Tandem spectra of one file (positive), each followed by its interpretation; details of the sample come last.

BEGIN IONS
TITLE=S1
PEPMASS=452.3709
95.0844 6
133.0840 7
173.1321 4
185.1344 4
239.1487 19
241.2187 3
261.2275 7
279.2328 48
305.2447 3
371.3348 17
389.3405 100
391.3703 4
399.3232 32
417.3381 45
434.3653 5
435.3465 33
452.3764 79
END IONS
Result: Likely formula C27H46O4 ([M+NH4]+, ion C27H50NO4+). (p = 0.80). RT 1.6 min.
Fragment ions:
- 279.2328: C18H31O2+
- 389.3405: C26H45O2+ loss of CH5NO2
- 417.3381: C27H45O3+ loss of H2O + NH3
- 434.3653: C27H48NO3+ loss of H2O
- 435.3465: C27H47O4+ loss of NH3
- 452.3764: C27H50NO4+ precursor
Possible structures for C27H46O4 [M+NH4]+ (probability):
- CC(C)CCCC(C)C1CCC2C3CC(=O)OC(C)(CCCCC(=O)O)C3CCC12C, p=17%
- CC(C)CCCC(C)C1CCC2C(CC(=O)O)C(C3(C)CCC(O)CC3=O)CCC12C, p=11%
- none of these, p=72%

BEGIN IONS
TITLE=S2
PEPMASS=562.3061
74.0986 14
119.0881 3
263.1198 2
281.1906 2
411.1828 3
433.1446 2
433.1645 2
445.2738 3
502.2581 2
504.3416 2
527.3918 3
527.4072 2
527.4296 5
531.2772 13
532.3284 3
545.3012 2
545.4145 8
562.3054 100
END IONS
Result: Not annotated. RT 2.1 min.

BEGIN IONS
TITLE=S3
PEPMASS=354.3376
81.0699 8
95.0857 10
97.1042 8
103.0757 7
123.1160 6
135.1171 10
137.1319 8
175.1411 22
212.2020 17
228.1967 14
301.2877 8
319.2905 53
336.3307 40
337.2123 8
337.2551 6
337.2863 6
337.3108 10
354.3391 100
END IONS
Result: Ion formula probably C22H44NO2+. This spectrum alone may not be enough to confirm it. RT 2.6 min.

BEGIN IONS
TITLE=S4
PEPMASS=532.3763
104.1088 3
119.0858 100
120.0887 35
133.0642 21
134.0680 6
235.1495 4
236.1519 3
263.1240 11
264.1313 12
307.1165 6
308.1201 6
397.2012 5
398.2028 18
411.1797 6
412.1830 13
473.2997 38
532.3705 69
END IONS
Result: Ion formula probably C26H56NNaO6P+. Another ion of the same compound would help confirm this. (p = 0.71). RT 2.9 min.
Fragment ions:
- 119.0858: C9H11+
- 133.0642: C9H9O+
- 473.2997: C23H47NaO6P+ loss of C3H9N
- 532.3705: C26H56NNaO6P+ precursor

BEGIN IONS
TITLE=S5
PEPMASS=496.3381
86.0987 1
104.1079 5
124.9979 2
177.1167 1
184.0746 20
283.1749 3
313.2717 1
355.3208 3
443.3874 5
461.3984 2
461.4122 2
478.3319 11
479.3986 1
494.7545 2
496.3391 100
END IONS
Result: The ion is C24H51NO7P+. RT 3.0 min.

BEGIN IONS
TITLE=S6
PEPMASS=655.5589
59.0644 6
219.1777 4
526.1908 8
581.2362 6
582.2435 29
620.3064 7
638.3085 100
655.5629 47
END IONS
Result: Ion formula probably C38H75N2O6+. Another ion of the same compound would help confirm this. Much of the strong signal is not assigned to this ion. RT 3.0 min.

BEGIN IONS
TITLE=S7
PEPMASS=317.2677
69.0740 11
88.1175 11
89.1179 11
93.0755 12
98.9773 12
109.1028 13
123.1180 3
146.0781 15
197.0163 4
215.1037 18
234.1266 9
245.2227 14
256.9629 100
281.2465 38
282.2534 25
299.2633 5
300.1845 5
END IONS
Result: Ion formula probably C18H37O4+. RT 3.0 min.

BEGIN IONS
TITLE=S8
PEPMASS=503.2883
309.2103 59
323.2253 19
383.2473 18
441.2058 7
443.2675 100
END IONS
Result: Mass differences fit C2H4O2 to 443.2675, C6H12O6 to 323.2253. RT 3.2 min.

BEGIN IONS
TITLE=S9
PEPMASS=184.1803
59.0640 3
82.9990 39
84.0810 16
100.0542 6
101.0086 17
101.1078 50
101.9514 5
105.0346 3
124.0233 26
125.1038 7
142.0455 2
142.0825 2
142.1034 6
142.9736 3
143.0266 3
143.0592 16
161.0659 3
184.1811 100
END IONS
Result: Ion formula probably C10H22N3+. Another ion of the same compound would help confirm this. RT 3.3 min.

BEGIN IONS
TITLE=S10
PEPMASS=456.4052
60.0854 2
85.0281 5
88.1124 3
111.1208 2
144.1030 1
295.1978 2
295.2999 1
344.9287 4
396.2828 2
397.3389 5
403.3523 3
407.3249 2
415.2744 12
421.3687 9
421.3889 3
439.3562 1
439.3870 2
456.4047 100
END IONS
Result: Ion formula probably C27H54NO4+. RT 3.4 min.

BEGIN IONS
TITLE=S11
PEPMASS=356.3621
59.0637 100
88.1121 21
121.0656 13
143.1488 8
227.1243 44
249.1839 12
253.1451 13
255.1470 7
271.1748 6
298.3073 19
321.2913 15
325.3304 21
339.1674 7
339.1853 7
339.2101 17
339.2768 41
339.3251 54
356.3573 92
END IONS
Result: By mass alone: 121.0656 C8H9O+, 88.1121 C5H14N+. RT 3.7 min.

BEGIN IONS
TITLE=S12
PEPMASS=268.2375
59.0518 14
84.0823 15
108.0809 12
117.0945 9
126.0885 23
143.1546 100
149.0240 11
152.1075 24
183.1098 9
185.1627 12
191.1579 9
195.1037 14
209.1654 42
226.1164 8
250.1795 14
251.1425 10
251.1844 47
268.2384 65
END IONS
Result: Mass differences fit C3H9N to 209.1654. By mass alone: 152.1075 C9H14NO+, 143.1546 C8H19N2+, 108.0809 C7H10N+. RT 3.8 min.

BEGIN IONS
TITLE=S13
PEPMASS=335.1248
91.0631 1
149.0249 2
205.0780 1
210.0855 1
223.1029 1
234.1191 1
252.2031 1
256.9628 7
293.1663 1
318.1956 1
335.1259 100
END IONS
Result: The ion is C19H20NaO4+. Another ion of the same compound would help confirm this. RT 3.9 min.

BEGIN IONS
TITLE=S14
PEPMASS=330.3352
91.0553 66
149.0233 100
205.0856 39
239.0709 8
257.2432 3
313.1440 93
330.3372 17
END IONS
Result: Ion formula probably C20H44NO2+. Much of the strong signal is not assigned to this ion. RT 4.2 min.

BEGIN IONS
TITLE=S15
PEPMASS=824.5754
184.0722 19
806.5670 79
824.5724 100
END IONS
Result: Ion formula probably C44H84NNaO9P+. Another ion of the same compound would help confirm this. (p = 0.50). RT 5.0 min.
Fragment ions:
- 806.5670: C44H82NNaO8P+ loss of H2O
- 824.5724: C44H84NNaO9P+ precursor

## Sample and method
Run type: pooled QC
Method: positive mode
Dataset: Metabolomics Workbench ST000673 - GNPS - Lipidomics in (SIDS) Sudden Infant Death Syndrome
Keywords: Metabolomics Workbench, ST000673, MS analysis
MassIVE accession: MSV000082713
